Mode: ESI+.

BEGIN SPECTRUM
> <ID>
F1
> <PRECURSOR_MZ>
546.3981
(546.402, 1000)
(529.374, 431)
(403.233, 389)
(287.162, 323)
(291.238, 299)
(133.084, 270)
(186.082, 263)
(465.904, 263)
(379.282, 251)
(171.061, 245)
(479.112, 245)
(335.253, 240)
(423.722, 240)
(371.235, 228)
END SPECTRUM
Best ion formula, uncertain: C29H56NO8+. Elutes at 415 s.

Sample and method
Sample origin: Cyanobacteria
Instrument: maXis
Preparation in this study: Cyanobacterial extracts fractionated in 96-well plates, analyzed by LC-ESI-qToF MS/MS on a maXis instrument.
Run details: method: LC-ESI-qToF MS/MS, maXis
Dataset: Cyanobacteria
